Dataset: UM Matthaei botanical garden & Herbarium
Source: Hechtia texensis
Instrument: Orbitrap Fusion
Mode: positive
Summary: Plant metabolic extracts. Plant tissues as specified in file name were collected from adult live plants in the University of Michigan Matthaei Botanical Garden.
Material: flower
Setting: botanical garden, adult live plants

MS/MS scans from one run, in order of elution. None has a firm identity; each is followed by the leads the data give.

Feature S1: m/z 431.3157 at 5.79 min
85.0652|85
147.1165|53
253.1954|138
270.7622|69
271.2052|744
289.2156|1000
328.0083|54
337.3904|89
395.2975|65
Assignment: Likely formula C27H42O4 ([M+H]+, ion C27H43O4+).
Peak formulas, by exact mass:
289.2156 = C19H29O2+
271.2052 = C19H27O+
253.1954 = C19H25+
147.1165 = C11H15+
85.0652 = C5H9O+
Ranked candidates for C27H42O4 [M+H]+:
1beta-Hydroxycrabbogenin, C=C1CCC2(OC1)OC1CC3C4CCC5CC(O)CC(O)C5(C)C4CCC3(C)C1C2C (0.10)
CC1C2C(CC3C4CCC5CC(O)CCC5(C)C4C=CC32C)OC12CCC(C)(O)CO2 (0.03)
other (0.87)

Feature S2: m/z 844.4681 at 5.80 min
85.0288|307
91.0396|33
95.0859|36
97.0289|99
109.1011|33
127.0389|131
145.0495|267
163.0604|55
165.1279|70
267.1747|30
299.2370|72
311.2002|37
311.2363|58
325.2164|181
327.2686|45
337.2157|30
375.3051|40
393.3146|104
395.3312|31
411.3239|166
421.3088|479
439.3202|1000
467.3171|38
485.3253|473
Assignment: [M+NH4]+ of C42H66O16; a weak lead is CC1CCC2(C(=O)OC3OC(COC4OC(CO)C(O)C(O)C4O)C(O)C(O)C3O)CCC3(C)C(=CCC4C5(C)CCC(O)C(C)(C(=O)O)C5CCC43C)C2C1(C)O or something close to it. Likely class: Prenol lipids.
Peak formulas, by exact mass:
485.3253 = C30H45O5+
439.3202 = C29H43O3+
421.3088 = C29H41O2+
393.3146 = C28H41O+
327.2686 = C23H35O+
325.2164 = C22H29O2+
311.2363 = C22H31O+
299.2370 = C21H31O+
165.1279 = C11H17O+
163.0604 = C6H11O5+
145.0495 = C6H9O4+
97.0289 = C5H5O2+
85.0288 = C4H5O2+

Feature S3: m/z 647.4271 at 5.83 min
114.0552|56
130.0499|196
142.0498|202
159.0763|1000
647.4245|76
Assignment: Best ion formula, uncertain: C36H59N2O8+.
Peak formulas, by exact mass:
647.4245 = C36H59N2O8+ precursor
159.0763 = C6H11N2O3+
142.0498 = C6H8NO3+
130.0499 = C5H8NO3+
114.0552 = C5H8NO2+

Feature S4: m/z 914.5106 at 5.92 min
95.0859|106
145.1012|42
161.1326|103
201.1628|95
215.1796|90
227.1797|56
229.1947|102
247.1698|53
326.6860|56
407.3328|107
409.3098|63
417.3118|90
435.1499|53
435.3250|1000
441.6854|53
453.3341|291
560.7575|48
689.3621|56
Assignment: Likely formula C46H72O17 ([M+NH4]+, ion C46H76NO17+).
Peak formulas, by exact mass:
435.3250 = C30H43O2+
435.1499 = C18H27O12+
409.3098 = C28H41O2+
407.3328 = C29H43O+
247.1698 = C16H23O2+
229.1947 = C17H25+
227.1797 = C17H23+
215.1796 = C16H23+
161.1326 = C12H17+
145.1012 = C11H13+
95.0859 = C7H11+

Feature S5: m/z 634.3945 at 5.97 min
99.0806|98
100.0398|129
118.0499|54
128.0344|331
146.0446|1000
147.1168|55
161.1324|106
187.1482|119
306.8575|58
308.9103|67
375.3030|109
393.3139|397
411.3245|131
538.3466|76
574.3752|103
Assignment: Mass differences fit C2H4O2 to 574.3752. Candidate ion formulas, none certain: C35H56NO9+ (87% of fragment height). Under C35H56NO9+: assigned ions: 574.3752 C33H52NO7+, 411.3245 C28H43O2+, 393.3139 C28H41O+, 375.3030 C28H39+, 187.1482 C14H19+, 161.1324 C12H17+, 147.1168 C11H15+, 99.0806 C6H11O+. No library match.

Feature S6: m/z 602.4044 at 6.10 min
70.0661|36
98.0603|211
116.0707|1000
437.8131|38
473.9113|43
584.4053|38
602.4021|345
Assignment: Best ion formula, uncertain: C35H56NO7+.
Peak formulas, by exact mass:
602.4021 = C35H56NO7+ precursor
116.0707 = C5H10NO2+
98.0603 = C5H8NO+

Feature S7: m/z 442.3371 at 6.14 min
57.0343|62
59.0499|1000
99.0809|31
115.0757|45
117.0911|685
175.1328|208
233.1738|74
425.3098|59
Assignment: Likely PPG (7), CC(O)COC(C)COC(C)COC(C)COC(C)COC(C)COC(C)CO (C21H44O8, [M+NH4]+).
Peak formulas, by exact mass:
425.3098 = C21H45O8+ loss of NH3
233.1738 = C12H25O4+
175.1328 = C9H19O3+
117.0911 = C6H13O2+
115.0757 = C6H11O2+
59.0499 = C3H7O+
57.0343 = C3H5O+
Ranked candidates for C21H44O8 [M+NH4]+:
PPG (7), CC(O)COC(C)COC(C)COC(C)COC(C)COC(C)COC(C)CO (0.86)
CC(O)COCC(C)OCC(C)OCC(C)OCC(C)OCC(C)OCC(C)O (0.03)
other (0.11)

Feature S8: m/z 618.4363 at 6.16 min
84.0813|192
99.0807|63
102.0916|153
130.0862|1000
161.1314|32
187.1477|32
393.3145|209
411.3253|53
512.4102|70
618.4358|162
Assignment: Best ion formula, uncertain: C36H60NO7+.
Peak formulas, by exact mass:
618.4358 = C36H60NO7+ precursor
512.4102 = C33H54NO3+
411.3253 = C28H43O2+
393.3145 = C28H41O+
130.0862 = C6H12NO2+
102.0916 = C5H12NO+
99.0807 = C6H11O+
84.0813 = C5H10N+

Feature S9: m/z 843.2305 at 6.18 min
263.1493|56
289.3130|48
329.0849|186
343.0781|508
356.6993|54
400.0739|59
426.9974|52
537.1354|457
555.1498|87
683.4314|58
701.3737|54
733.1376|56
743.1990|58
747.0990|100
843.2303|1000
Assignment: Likely formula C38H44O20 ([M+Na]+, ion C38H44NaO20+). Likely class: Carboxylic acids and derivatives.
Peak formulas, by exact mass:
843.2303 = C38H44NaO20+ precursor
537.1354 = C26H26NaO11+
343.0781 = C16H16NaO7+
329.0849 = C12H18NaO9+
263.1493 = C12H23O6+
Ranked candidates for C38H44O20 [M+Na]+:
Smiglaside C (Not validated), COc1cc(C=CC(=O)OCC2OC(CO)(OC3OC(COC(C)=O)C(OC(C)=O)C(O)C3OC(C)=O)C(OC(=O)C=Cc3ccc(O)c(OC)c3)C2O)ccc1O (0.23)
COc1cc(C=CC(=O)OCC2OC(CO)(OC3OC(COC(C)=O)C(O)C(OC(C)=O)C3OC(C)=O)C(OC(=O)C=Cc3ccc(O)c(OC)c3)C2O)ccc1O (in silico) (0.03)
other (0.74)

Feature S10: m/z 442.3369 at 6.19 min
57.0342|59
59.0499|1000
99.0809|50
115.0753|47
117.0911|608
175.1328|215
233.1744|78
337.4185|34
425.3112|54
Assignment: Likely PPG (7), CC(O)COC(C)COC(C)COC(C)COC(C)COC(C)COC(C)CO (C21H44O8, [M+NH4]+). Likely class: Organooxygen compounds.
Peak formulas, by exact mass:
425.3112 = C21H45O8+ loss of NH3
233.1744 = C12H25O4+
175.1328 = C9H19O3+
117.0911 = C6H13O2+
115.0753 = C6H11O2+
99.0809 = C6H11O+
59.0499 = C3H7O+
57.0342 = C3H5O+
Ranked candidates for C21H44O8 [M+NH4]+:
PPG (7), CC(O)COC(C)COC(C)COC(C)COC(C)COC(C)COC(C)CO (0.86)
CC(O)COCC(C)OCC(C)OCC(C)OCC(C)OCC(C)OCC(C)O (0.03)
other (0.11)

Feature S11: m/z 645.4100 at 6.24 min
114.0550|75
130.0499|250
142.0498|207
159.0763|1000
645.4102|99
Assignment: Small ions: 159.0763 C6H11N2O3+, 142.0498 C6H8NO3+, 130.0499 C5H8NO3+, 114.0550 C5H8NO2+. Candidate ion formulas, none certain: C36H57N2O8+ (94% of fragment height). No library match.

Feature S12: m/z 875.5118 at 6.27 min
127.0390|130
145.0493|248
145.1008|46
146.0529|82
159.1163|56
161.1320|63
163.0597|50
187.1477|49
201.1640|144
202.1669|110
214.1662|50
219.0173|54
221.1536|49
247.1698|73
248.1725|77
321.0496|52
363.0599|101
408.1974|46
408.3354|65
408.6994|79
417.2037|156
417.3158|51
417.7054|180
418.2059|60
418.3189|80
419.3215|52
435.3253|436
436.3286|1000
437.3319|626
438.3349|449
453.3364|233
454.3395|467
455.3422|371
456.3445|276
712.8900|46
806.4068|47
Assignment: Small ions: 161.1320 C12H17+, 159.1163 C12H15+. Formula: undetermined. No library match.

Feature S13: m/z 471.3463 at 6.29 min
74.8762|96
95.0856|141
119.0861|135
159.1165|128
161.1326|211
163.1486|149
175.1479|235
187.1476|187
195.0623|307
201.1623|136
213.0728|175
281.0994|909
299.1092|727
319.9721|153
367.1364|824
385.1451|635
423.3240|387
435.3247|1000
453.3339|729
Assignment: Composition C30H47O4+; not identified further.

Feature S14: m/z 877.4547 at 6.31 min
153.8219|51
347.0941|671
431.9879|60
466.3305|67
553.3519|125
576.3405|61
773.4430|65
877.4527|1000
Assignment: Best ion formula, uncertain: C44H70NaO16+.
Peak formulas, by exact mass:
877.4527 = C44H70NaO16+ precursor
773.4430 = C41H66NaO12+
347.0941 = C12H20NaO10+
Ranked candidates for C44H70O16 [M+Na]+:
CC(=O)OC1CC2(C)C(CCC3(C)C2C=CC2C4C(O)C(C)(C)CCC4(C(=O)OC4OC(COC5OC(CO)C(O)C(O)C5O)C(O)C(O)C4O)CCC23C)C(C)(C)C1O (0.20)
CC(=O)OC1CC2(C)C(CCC3(C)C2CC=C2C4C(O)C(C)(C)CCC4(C(=O)OC4OC(COC5OC(CO)C(O)C(O)C5O)C(O)C(O)C4O)CCC23C)C(C)(C)C1O (0.08)
other (0.72)

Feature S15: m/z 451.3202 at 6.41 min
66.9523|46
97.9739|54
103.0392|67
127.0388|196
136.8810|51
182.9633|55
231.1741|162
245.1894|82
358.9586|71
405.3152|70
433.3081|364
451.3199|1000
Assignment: Best ion formula, uncertain: C30H43O3+. This scan alone may not settle the call.

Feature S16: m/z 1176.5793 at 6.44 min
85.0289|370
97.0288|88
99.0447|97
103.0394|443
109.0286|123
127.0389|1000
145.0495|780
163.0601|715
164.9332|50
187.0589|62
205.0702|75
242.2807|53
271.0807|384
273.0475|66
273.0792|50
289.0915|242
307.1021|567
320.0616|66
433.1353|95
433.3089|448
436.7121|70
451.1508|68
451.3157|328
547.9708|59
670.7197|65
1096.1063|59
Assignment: Best ion formula, uncertain: C56H90NO25+.
Peak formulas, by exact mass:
451.1508 = C36H19+
433.3089 = C30H41O2+
433.1353 = C18H25O12+
320.0616 = C11H14NO10+
307.1021 = C12H19O9+
289.0915 = C12H17O8+
271.0807 = C12H15O7+
205.0702 = C8H13O6+
163.0601 = C6H11O5+
145.0495 = C6H9O4+
109.0286 = C6H5O2+
103.0394 = C4H7O3+
99.0447 = C5H7O2+
97.0288 = C5H5O2+
85.0289 = C4H5O2+
